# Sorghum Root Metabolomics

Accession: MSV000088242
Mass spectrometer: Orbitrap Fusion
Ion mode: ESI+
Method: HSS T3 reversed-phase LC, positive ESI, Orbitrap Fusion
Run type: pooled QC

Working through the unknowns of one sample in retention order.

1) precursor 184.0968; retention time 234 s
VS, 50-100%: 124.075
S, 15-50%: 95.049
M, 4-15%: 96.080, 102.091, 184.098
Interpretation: Ion C9H14NO3+, likely [M+H]+ of C9H13NO3; structure open.
Peak assignments: m/z 95.049 C6H7O+; m/z 96.080 C6H10N+; m/z 102.091 C5H12NO+; m/z 124.075 C7H10NO+; m/z 184.098 C9H14NO3+ (precursor)

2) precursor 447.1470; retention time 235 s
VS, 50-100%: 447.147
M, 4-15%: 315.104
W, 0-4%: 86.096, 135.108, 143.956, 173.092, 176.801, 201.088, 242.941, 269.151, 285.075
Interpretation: Neutral losses: C5H8O4 to 315.104. Fragments with one fitting formula: 173.092 C7H13N2O3+, 86.096 C5H12N+. Often a marker: 86.096 (leucine or isoleucine immonium); isomers are possible.

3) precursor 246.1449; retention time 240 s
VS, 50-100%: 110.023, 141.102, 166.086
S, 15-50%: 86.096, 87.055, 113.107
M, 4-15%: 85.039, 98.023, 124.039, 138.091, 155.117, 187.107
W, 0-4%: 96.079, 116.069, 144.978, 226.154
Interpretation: Tentatively Asn-Leu, CC(C)CC(NC(=O)C(N)CC(N)=O)C(=O)O or a related isomer (C10H19N3O4, [M+H]+).
Ranked candidates for C10H19N3O4 [M+H]+: 64% Asn-Leu, CC(C)CC(NC(=O)C(N)CC(N)=O)C(=O)O; 4% Asparaginyl-Isoleucine, CCC(C)C(NC(=O)C(N)CC(N)=O)C(=O)O; 32% none of these
Peak assignments: m/z 85.039 C3H5N2O+; m/z 86.096 C5H12N+; m/z 87.055 C3H7N2O+; m/z 98.023 C4H4NO2+; m/z 110.023 C5H4NO2+; m/z 113.107 C6H13N2+; m/z 124.039 C6H6NO2+; m/z 138.091 C8H12NO+; m/z 141.102 C7H13N2O+; m/z 155.117 C8H15N2O+; m/z 166.086 C9H12NO2+; m/z 187.107 C8H15N2O3+

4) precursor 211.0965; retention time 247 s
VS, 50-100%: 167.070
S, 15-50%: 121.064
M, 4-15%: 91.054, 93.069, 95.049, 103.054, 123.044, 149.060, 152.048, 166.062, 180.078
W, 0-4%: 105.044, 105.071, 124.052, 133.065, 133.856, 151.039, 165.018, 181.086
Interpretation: Ion C11H15O4+, likely [M+H]+ of C11H14O4; structure open.
Ranked candidates for C11H14O4 [M+H]+: 16% 3-(4-hydroxy-3,5-dimethoxyphenyl)propanal, COc1cc(CCC=O)cc(OC)c1O; 84% none of these
Peak assignments: m/z 91.054 C7H7+; m/z 93.069 C7H9+; m/z 95.049 C6H7O+; m/z 103.054 C8H7+; m/z 121.064 C8H9O+; m/z 123.044 C7H7O2+; m/z 149.060 C9H9O2+; m/z 166.062 C9H10O3+•; m/z 167.070 C9H11O3+

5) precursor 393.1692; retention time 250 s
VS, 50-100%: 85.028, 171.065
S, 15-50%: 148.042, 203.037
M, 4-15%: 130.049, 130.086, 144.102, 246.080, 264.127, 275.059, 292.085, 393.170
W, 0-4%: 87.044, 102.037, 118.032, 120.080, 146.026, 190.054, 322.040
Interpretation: Ion C16H29N2O7S+, likely [M+H]+ of C16H28N2O7S; structure open. Likely class: Carboxylic acids and derivatives.
Ranked candidates for C16H28N2O7S [M+H]+: 15% CC(=O)NC(CSC(C)CC(=O)OC(CC(=O)[O-])C[N+](C)(C)C)C(=O)O (in silico); 4% CC(=O)NC(CSCC(C)C(=O)OC(CC(=O)[O-])C[N+](C)(C)C)C(=O)O (in silico); 81% none of these
Peak assignments: m/z 85.028 C4H5O2+; m/z 130.049 C5H8NO3+; m/z 130.086 C6H12NO2+; m/z 144.102 C7H14NO2+; m/z 148.042 C5H10NO2S+; m/z 171.065 C8H11O4+; m/z 203.037 C8H11O4S+; m/z 275.059 C14H13NO3S+•; m/z 393.170 C16H29N2O7S+ (precursor)

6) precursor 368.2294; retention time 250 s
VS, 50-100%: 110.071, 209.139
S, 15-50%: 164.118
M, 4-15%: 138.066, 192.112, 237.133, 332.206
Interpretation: Ion C17H30N5O4+, likely [M+H]+ of C17H29N5O4; structure open.
Ranked candidates for C17H29N5O4 [M+H]+: 17% CCC(C)C(NC(=O)C(NC(=O)C(N)Cc1cnc[nH]1)C(C)C)C(=O)O; 6% CC(C)CC(NC(=O)C(NC(=O)C(N)Cc1cnc[nH]1)C(C)C)C(=O)O; 77% none of these
Peak assignments: m/z 110.071 C5H8N3+; m/z 138.066 C6H8N3O+; m/z 164.118 C9H14N3+; m/z 192.112 C10H14N3O+; m/z 209.139 C10H17N4O+; m/z 332.206 C17H26N5O2+

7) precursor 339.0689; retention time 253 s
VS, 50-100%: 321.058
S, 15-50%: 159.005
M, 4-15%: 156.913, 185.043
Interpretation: Ion C13H16NaO9+, likely [M+Na]+ of C13H16O9; structure open.

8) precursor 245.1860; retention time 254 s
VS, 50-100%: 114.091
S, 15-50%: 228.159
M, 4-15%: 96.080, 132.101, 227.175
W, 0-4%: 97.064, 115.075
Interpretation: [M+H]+ of C12H24N2O3, probably N-(6-aminohexanoyl)-6-aminohexanoic acid, NCCCCCC(=O)NCCCCCC(=O)O. Likely class: Fatty Acyls.
Ranked candidates for C12H24N2O3 [M+H]+: 74% N-(6-aminohexanoyl)-6-aminohexanoic acid, NCCCCCC(=O)NCCCCCC(=O)O; 26% none of these
Peak assignments: m/z 96.080 C6H10N+; m/z 114.091 C6H12NO+ (*C(=O)CCCCCN); m/z 132.101 C6H14NO2+ (*NCCCCCC(=O)O); m/z 227.175 C12H23N2O2+; m/z 228.159 C12H22NO3+

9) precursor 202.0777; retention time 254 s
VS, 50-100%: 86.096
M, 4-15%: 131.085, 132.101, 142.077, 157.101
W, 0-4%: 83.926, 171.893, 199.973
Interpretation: Not annotated.

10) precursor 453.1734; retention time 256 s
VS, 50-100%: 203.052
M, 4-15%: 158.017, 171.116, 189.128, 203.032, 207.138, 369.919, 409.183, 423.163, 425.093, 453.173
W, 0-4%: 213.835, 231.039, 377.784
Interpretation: Ion C20H30NaO10+, likely [M+Na]+ of C20H30O10; structure open.
Peak assignments: m/z 171.116 C13H15+; m/z 189.128 C13H17O+; m/z 203.032 C9H8NaO4+; m/z 203.052 C6H12NaO6+; m/z 409.183 C19H30NaO8+; m/z 453.173 C20H30NaO10+ (precursor)

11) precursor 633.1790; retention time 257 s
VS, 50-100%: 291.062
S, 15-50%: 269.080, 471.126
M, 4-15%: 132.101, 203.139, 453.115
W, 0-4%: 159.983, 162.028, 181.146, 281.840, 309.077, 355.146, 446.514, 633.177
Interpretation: Ion C28H34NaO15+, likely [M+Na]+ of C28H34O15; structure open.
Peak assignments: m/z 269.080 C16H13O4+; m/z 291.062 C16H12NaO4+; m/z 453.115 C22H22NaO9+; m/z 633.177 C28H34NaO15+ (precursor)

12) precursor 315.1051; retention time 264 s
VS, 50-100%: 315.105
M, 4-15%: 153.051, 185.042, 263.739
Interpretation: Ion C12H20NaO8+, likely [M+Na]+ of C12H20O8; structure open.
Ranked candidates for C12H20O8 [M+Na]+: 10% CC1(C)COC(=O)C1OC1OC(CO)C(O)C(O)C1O; 6% CC(=O)CCCC(=O)OC1OC(CO)C(O)C(O)C1O (in silico); 84% none of these
Peak assignments: m/z 153.051 C6H10NaO3+; m/z 185.042 C6H10NaO5+; m/z 315.105 C12H20NaO8+ (precursor)

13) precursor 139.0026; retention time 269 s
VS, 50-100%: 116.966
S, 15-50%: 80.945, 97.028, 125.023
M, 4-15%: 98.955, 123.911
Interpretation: Likely inorganic or metal-containing ion.

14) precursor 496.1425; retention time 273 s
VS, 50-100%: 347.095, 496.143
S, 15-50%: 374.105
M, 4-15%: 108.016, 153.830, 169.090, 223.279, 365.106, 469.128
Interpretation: The ion is C20H27NNaO12+.

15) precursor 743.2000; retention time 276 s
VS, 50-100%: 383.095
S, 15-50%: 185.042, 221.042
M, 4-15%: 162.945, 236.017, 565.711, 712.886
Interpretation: Ion formula probably C30H40NaO20+.
Peak assignments: m/z 185.042 C6H10NaO5+; m/z 221.042 C9H10NaO5+; m/z 383.095 C17H19O10+

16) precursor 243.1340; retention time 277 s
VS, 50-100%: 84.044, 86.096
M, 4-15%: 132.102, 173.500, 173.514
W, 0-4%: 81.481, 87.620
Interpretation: The ion is C11H19N2O4+. Likely class: Carboxylic acids and derivatives.
Peak assignments: m/z 84.044 C4H6NO+; m/z 86.096 C5H12N+; m/z 132.102 C6H14NO2+

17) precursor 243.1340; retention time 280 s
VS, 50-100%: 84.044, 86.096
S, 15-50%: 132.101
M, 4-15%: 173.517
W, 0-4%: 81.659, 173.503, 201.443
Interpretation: The ion is C11H19N2O4+. Likely class: Carboxylic acids and derivatives.
Peak assignments: m/z 84.044 C4H6NO+; m/z 86.096 C5H12N+; m/z 132.101 C6H14NO2+

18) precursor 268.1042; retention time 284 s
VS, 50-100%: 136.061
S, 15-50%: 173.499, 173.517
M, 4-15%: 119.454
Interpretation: The ion is C10H14N5O4+. A better scan would help confirm this.
Ranked candidates for C10H13N5O4 [M+H]+: 11% 2-(hydroxymethyl)-5-(2-imino-1H-purin-9-yl)oxolane-3,4-diol, N=c1nc2c(c[nH]1)ncn2C1OC(CO)C(O)C1O; 6% Adenosine, Nc1ncnc2c1ncn2C1OC(CO)C(O)C1O; 4% 2-(6-aminopurin-9-yl)oxane-3,4,5-triol, Nc1ncnc2c1ncn2C1OCC(O)C(O)C1O; 79% none of these
Peak assignments: m/z 136.061 C5H6N5+

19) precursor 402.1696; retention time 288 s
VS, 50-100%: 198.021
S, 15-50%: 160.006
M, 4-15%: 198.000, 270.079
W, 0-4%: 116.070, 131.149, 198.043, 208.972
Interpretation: Formula candidates: C17H28N3O6S+ 0.66. The first would be C17H27N3O6S as [M+H]+. If C17H28N3O6S+: fragment formulas: 270.079 C12H16NO4S+, 198.021 C8H8NO3S+, 160.006 C5H6NO3S+.

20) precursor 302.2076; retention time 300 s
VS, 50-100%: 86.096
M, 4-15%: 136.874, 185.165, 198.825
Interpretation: Ion C14H28N3O4+, likely [M+H]+ of C14H27N3O4; structure open.
Ranked candidates for C14H27N3O4 [M+H]+: 14% CC(C)CC(N)C(=O)NCC(=O)NC(CC(C)C)C(=O)O; 6% Ile-Gly-Ile, CCC(C)C(N)C(=O)NCC(=O)NC(C(=O)O)C(C)CC; 4% Ile-Leu-Gly, CCC(C)C(N)C(=O)NC(CC(C)C)C(=O)NCC(=O)O; 4% Leu-Ile-Gly, CCC(C)C(NC(=O)C(N)CC(C)C)C(=O)NCC(=O)O; 72% none of these
Peak assignments: m/z 86.096 C5H12N+; m/z 185.165 C10H21N2O+

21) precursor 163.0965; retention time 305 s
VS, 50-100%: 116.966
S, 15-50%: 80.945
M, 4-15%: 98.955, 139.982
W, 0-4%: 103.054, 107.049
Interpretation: Likely inorganic or metal-containing ion.

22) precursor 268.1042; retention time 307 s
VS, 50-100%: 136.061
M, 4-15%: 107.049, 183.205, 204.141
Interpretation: Ion C10H14N5O4+, likely [M+H]+ of C10H13N5O4; structure open.
Ranked candidates for C10H13N5O4 [M+H]+: 14% 2-(hydroxymethyl)-5-(2-imino-1H-purin-9-yl)oxolane-3,4-diol, N=c1nc2c(c[nH]1)ncn2C1OC(CO)C(O)C1O; 7% 2-(6-aminopurin-9-yl)oxane-3,4,5-triol, Nc1ncnc2c1ncn2C1OCC(O)C(O)C1O; 6% Adenosine, Nc1ncnc2c1ncn2C1OC(CO)C(O)C1O; 73% none of these
Peak assignments: m/z 107.049 C7H7O+; m/z 136.061 C5H6N5+
